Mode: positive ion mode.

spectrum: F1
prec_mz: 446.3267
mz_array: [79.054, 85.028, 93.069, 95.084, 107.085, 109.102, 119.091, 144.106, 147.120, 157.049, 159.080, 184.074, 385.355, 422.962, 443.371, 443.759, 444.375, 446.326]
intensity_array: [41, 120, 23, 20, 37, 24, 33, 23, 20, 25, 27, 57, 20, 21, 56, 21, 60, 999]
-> Formula: undetermined. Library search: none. It comes off at 8.2 min.

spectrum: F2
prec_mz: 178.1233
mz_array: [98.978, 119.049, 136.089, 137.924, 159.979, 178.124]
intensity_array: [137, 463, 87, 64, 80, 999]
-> Tentative composition C11H16NO+. (p = 0.50). It comes off at 8.1 min.
Annotated peaks: 119.049 C8H7O+ loss of C3H9N | 136.089 C9H12O+• | 178.124 C11H16NO+ precursor

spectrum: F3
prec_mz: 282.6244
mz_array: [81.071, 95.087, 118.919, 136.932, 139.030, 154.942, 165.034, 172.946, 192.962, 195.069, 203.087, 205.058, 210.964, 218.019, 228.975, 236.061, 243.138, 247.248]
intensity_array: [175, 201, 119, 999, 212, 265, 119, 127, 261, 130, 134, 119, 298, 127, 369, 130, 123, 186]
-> Likely inorganic or metal-containing ion. A better scan would help confirm this. (p = 0.58). It comes off at 8.2 min.

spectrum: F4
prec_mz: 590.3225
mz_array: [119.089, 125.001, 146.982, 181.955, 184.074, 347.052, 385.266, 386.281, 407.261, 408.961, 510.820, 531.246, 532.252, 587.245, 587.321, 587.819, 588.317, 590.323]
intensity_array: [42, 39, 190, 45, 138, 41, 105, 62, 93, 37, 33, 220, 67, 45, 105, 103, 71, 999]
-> Tentatively the lipid LPC 22:6 (C30H50NO7P, [M+Na]+). It comes off at 8.1 min.

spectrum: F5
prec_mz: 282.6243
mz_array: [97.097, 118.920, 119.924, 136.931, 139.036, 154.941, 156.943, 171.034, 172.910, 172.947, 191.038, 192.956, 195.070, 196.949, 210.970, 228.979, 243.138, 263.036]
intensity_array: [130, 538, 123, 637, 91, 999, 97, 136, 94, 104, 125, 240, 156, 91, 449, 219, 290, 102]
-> Likely inorganic or metal-containing ion. A better scan would help confirm this. (p = 0.68). It comes off at 8.2 min.

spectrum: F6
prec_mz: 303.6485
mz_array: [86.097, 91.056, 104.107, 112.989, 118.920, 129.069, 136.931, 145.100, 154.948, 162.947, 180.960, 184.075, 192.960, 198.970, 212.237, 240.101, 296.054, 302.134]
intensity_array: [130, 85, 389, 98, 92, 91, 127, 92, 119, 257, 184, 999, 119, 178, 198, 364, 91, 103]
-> Formula: undetermined. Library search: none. It comes off at 8.3 min.

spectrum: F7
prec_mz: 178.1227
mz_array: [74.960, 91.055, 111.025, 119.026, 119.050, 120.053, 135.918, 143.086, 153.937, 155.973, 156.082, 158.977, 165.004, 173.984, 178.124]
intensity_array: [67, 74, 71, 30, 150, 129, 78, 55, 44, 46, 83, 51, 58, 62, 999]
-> Tentative composition C11H16NO+. It comes off at 8.0 min.

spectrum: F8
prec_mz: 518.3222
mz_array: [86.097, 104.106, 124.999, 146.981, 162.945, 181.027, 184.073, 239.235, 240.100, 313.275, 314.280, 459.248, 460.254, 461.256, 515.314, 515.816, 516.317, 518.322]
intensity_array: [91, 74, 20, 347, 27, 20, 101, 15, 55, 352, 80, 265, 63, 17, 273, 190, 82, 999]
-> Likely the lipid LPC 16:0 (C24H50NO7P, [M+Na]+). (p = 0.85). It comes off at 8.3 min.
Annotated peaks: 86.097 C5H12N+ | 104.106 C5H14NO+ | 146.981 C2H5NaO4P+ | 313.275 C19H37O3+ | 459.248 C21H41NaO7P+ loss of C3H9N | 518.322 C24H50NNaO7P+ precursor

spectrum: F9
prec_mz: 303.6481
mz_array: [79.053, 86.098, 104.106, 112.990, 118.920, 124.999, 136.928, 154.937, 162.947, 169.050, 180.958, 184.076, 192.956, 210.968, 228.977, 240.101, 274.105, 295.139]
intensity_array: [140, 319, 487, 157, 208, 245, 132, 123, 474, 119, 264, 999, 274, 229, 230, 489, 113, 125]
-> Formula: undetermined. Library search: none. It comes off at 8.2 min.

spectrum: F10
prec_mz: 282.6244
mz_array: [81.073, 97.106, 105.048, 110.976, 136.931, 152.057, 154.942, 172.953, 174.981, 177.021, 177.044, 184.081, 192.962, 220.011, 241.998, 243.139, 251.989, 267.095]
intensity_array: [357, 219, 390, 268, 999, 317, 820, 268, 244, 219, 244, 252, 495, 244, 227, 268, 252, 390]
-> Likely inorganic or metal-containing ion. A better scan would help confirm this. (p = 0.51). It comes off at 8.1 min.

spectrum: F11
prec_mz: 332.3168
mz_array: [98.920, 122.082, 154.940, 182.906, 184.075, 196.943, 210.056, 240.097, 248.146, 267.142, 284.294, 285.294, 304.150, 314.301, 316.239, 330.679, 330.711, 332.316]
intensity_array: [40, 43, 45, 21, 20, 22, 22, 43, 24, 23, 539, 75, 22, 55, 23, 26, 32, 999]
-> Tentative composition C19H42NO3+. (p = 0.55). It comes off at 8.1 min.
Annotated peaks: 284.294 C18H38NO+ loss of CH4O2 | 332.316 C19H42NO3+ precursor

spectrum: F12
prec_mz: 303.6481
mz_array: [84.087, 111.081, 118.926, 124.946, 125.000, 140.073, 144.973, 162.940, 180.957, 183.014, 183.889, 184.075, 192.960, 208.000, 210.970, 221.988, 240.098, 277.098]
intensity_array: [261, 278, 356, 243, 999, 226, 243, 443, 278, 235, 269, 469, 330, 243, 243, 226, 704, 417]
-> Formula: undetermined. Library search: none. It comes off at 8.2 min.

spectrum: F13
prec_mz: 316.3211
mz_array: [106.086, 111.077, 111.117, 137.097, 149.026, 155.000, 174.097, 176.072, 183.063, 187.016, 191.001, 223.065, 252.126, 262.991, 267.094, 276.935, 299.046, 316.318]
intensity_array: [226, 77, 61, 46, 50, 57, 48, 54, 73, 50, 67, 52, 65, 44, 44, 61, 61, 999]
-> Formula: undetermined. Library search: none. It comes off at 7.9 min.

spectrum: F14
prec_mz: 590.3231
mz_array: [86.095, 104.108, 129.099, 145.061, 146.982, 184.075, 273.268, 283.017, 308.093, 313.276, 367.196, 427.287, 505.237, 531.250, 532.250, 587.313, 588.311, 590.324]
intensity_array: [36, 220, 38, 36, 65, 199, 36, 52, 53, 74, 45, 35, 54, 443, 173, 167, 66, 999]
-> Likely the lipid LPC 22:6 (C30H50NO7P, [M+Na]+). It comes off at 8.3 min.

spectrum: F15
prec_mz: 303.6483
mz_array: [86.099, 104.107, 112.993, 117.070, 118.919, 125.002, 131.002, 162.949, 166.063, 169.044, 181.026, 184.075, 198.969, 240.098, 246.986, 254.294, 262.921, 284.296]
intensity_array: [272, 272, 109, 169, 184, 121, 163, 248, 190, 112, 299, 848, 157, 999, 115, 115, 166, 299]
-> Formula: undetermined. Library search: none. It comes off at 8.1 min.

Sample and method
Instrument: maXis
Study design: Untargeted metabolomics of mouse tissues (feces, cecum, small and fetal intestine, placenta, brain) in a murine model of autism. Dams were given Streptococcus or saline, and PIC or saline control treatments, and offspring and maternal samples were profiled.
Run type: pooled QC
Dataset: CalTech murine model autism study
